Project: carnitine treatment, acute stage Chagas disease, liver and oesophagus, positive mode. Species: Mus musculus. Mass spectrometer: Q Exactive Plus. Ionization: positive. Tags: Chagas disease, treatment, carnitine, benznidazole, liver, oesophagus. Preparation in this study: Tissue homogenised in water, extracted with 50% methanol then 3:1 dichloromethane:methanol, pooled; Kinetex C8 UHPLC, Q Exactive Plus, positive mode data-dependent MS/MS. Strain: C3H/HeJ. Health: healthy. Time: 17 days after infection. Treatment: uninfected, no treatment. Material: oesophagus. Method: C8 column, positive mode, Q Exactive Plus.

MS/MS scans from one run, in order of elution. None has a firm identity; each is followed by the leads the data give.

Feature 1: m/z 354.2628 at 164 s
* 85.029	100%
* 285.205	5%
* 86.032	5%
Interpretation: Tentatively the lipid CAR 13:1;O (C20H37NO5, [M+H-H2O]+). (p = 0.78)

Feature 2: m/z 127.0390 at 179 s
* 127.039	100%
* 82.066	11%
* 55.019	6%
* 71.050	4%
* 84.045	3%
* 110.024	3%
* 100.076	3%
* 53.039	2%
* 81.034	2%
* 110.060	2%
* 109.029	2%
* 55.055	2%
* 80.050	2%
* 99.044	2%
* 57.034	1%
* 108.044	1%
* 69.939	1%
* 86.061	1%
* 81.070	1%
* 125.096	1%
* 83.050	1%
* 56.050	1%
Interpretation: Ion formula probably C6H7O3+.

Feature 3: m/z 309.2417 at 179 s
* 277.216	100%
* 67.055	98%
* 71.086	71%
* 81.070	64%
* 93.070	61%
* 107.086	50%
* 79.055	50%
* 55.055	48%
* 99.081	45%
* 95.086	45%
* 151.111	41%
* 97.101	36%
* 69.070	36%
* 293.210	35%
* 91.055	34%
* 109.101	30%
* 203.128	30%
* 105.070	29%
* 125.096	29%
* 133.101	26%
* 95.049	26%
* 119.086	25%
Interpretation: Peaks explained: 93.070 C7H9+, 81.070 C6H9+, 71.086 C5H11+, 67.055 C5H7+. Ion formula C19H33O3+; adduct and structure open. Likely class: Fatty Acyls. (p = 1.00)
